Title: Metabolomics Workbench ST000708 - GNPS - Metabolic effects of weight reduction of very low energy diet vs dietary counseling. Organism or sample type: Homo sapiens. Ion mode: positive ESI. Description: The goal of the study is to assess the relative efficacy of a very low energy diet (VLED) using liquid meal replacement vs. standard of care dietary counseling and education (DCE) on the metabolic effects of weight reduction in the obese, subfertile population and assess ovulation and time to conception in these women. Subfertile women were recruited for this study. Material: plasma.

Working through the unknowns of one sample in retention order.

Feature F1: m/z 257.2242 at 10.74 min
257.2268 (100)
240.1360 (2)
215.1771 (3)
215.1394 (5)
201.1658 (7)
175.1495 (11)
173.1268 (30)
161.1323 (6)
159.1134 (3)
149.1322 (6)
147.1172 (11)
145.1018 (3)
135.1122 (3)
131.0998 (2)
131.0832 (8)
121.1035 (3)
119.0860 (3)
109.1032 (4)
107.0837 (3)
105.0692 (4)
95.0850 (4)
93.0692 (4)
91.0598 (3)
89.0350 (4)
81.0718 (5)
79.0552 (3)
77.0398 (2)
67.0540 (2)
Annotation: Mass differences fit C3H6 to 215.1771. Low-mass fragments fit 149.1322 C11H17+, 105.0692 C8H9+, 95.0850 C7H11+, 93.0692 C7H9+, 79.0552 C6H7+, 67.0540 C5H7+. No confident formula. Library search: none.

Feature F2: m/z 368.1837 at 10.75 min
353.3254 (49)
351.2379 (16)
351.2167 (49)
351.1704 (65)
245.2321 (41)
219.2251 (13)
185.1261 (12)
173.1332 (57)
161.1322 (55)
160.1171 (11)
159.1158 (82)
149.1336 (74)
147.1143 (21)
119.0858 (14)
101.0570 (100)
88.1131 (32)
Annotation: Low-mass fragments fit 173.1332 C13H17+, 161.1322 C12H17+, 119.0858 C9H11+, 88.1131 C5H14N+. No confident formula. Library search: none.

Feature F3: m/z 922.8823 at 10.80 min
862.7852 (22)
649.5172 (5)
623.5214 (5)
606.5552 (22)
605.5577 (11)
602.5129 (6)
580.5392 (24)
579.5336 (14) = C37H71O4+
578.5229 (26)
577.5222 (18)
88.1128 (100)
Annotation: Best ion formula, uncertain: C58H116NO6+. A better scan would help confirm this.

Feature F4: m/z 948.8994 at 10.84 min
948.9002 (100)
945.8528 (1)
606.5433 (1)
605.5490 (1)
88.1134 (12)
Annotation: Best ion formula, uncertain: C60H118NO6+. A better scan would help confirm this.

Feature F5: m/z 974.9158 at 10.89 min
974.9110 (100) = precursor
956.9310 (1)
939.9333 (1)
873.8274 (1) = C57H109O5+ (loss of C5H11NO)
873.7845 (15) = C56H105O6+ (loss of C6H15N)
872.7980 (3)
633.6051 (1)
629.5491 (3)
607.5993 (1) = C40H79O3+
605.5590 (2)
603.5407 (1)
602.5079 (1)
579.5192 (1)
102.1301 (1)
88.1120 (10)
Annotation: Best ion formula, uncertain: C62H120NO6+.

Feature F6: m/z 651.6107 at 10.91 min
651.6069 (100) = precursor
649.5223 (2)
443.3916 (2)
389.3446 (2)
375.3267 (5) = C25H43O2+
369.3522 (29) = C27H45+
363.3274 (21) = C24H43O2+
349.3081 (2) = C23H41O2+
313.2928 (1)
301.2913 (1)
287.2744 (1) = C21H35+
243.2096 (1) = C18H27+
81.0711 (2)
Annotation: Tentatively the lipid CE 18:1 (C45H78O2, [M+H]+).

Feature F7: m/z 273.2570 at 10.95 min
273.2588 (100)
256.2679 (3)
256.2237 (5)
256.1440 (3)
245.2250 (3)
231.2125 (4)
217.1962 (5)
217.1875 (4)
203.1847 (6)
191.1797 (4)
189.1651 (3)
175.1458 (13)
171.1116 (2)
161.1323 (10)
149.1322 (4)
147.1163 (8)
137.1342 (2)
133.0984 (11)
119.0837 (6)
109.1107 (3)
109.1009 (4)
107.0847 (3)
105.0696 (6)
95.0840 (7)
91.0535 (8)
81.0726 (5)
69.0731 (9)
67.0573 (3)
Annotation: Ion formula C20H33+; adduct and structure open. A better scan would help confirm this.

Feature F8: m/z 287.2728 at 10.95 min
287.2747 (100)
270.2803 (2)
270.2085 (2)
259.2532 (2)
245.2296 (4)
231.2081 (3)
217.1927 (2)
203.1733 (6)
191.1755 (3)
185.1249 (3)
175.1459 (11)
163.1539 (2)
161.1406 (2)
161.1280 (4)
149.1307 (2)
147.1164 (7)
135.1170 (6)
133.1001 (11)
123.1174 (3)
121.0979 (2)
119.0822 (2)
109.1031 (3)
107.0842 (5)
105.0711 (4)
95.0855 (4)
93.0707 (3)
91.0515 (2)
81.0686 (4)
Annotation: Best ion formula, uncertain: C21H35+. A better scan would help confirm this.

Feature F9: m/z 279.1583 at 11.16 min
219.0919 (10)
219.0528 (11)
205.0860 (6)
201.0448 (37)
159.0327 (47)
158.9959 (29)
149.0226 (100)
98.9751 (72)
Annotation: Reads as calcium adduct ion (CaC10H27N2O4+).

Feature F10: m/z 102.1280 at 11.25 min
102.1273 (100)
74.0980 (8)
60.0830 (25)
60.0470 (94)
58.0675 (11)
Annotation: Best ion formula, uncertain: C6H16N+. Some main peaks are unassigned, so the spectrum may be mixed.

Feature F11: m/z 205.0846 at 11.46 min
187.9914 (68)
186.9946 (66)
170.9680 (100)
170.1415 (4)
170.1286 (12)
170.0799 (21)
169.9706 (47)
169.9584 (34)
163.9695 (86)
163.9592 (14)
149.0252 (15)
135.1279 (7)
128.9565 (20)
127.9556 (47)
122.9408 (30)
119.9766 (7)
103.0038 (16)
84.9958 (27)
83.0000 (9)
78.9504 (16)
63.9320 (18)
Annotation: Reads as inorganic or metal-containing ion. A better scan would help confirm this.

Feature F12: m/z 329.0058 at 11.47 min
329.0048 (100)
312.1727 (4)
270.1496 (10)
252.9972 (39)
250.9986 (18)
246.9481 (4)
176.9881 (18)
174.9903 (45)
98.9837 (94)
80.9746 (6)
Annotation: Formula candidates: C6H11N4O8P2+ (74% of fragment height). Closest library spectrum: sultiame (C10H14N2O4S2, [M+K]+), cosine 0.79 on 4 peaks; too weak to name it.

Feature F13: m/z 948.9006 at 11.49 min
945.8409 (7)
677.6535 (23)
677.6222 (9)
675.6653 (11) = C45H87O3+
675.6271 (88) = C44H83O4+
674.6326 (10) = C40H84NO6+
651.6073 (100)
649.6232 (24)
649.5975 (93)
647.5969 (36) = C42H79O4+
647.5493 (10)
607.5626 (6) = C39H75O4+
579.5182 (11)
577.5217 (27) = C37H69O4+
563.5052 (13) = C36H67O4+
553.4969 (4)
551.4979 (37)
549.4924 (5)
523.4769 (12)
369.3541 (21)
Annotation: Best ion formula, uncertain: C60H118NO6+.

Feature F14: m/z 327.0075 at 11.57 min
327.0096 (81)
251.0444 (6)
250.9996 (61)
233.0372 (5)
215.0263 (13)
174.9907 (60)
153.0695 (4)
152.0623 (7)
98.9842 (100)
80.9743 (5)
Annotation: Best ion formula, uncertain: C9H19Cl3O4P+. A better scan would help confirm this.
Chance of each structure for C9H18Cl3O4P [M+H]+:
- Tris(2-chloropropyl) phosphate, CC(Cl)COP(=O)(OCC(C)Cl)OCC(C)Cl (24%)
- Tris(1-chloro-2-propyl)phosphate, CC(CCl)OP(=O)(OC(C)CCl)OC(C)CCl (10%)
- bis(1-chloropropan-2-yl) 2-chloropropyl phosphate, CC(Cl)COP(=O)(OC(C)CCl)OC(C)CCl (4%)
- 1-chloropropan-2-yl bis(2-chloropropyl) phosphate, CC(Cl)COP(=O)(OCC(C)Cl)OC(C)CCl (3%)
- Tris(3-chloropropyl) phosphate, O=P(OCCCCl)(OCCCCl)OCCCCl (3%)
- not listed (56%)

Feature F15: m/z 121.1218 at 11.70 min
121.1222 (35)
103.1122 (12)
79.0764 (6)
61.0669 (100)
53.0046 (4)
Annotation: Best ion formula, uncertain: C6H17O2+. Some main peaks are unassigned, so the spectrum may be mixed.

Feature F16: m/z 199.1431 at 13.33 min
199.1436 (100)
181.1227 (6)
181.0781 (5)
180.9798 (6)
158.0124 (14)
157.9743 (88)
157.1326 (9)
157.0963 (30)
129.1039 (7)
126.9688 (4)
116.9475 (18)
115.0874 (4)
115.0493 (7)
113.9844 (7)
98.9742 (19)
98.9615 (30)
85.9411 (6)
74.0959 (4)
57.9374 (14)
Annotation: Mass differences fit C2H2O to 157.1326, C3H6 to 157.0963. Low-mass fragments fit 115.0493 C4H7N2O2+. No confident formula. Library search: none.

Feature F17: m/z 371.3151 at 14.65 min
371.3173 (100) = precursor
355.0722 (22)
354.3735 (8)
354.3546 (6)
354.3302 (19)
312.1558 (3)
267.0030 (14)
259.1896 (25) = C14H27O4+ (loss of C8H16)
241.1794 (16) = C14H25O3+ (loss of C8H18O)
147.0641 (18) = C6H11O4+
129.0542 (52) = C6H9O3+
111.0430 (17) = C6H7O2+
101.0607 (14) = C5H9O2+
88.1120 (6)
83.0503 (4)
73.0498 (5)
71.0862 (6) = C5H11+
59.0639 (4)
57.0744 (4)
Annotation: C22H43O4+; most likely C22H42O4 as [M+H]+. No structure assigned.
Chance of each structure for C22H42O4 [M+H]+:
- Di(2-ethylhexyl) adipate, CCCCC(CC)COC(=O)CCCCC(=O)OCC(CC)CCCC (30%)
- Dioctyl adipate, CCCCCCCCOC(=O)CCCCC(=O)OCCCCCCCC (10%)
- not listed (60%)

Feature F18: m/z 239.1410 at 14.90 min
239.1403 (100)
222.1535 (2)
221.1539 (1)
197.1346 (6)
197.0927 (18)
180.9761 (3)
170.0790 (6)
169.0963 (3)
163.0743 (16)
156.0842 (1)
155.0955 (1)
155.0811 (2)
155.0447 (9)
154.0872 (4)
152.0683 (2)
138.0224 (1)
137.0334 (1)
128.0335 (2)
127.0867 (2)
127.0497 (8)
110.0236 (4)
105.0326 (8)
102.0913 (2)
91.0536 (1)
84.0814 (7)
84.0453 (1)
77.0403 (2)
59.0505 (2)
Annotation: Mass differences fit C3H6 to 197.0927. Low-mass fragments fit 154.0872 C8H12NO2+, 91.0536 C7H7+, 84.0814 C5H10N+, 84.0453 C4H6NO+. Possible markers: 84.0814 (lysine or pipecolate immonium). Formula candidates: C12H19N2O3+ (72% of fragment height). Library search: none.

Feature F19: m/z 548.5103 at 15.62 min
548.5054 (80) = precursor
531.4768 (14) = C35H63O3+ (loss of NH3)
475.4171 (100) = C31H55O3+ (loss of C4H11N)
419.3521 (79) = C27H47O3+ (loss of C8H19N)
167.0703 (20) = C9H11O3+
163.1130 (7)
149.0590 (33) = C9H9O2+
107.0490 (17) = C7H7O+
Annotation: Likely Irganox 1076, CCCCCCCCCCCCCCCCCCOC(=O)CCc1cc(C(C)(C)C)c(O)c(C(C)(C)C)c1 or a close isomer (C35H62O3, [M+NH4]+). Likely class: Fatty Acyls.
Chance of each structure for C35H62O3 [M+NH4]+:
- Irganox 1076, CCCCCCCCCCCCCCCCCCOC(=O)CCc1cc(C(C)(C)C)c(O)c(C(C)(C)C)c1 (41%)
- not listed (59%)
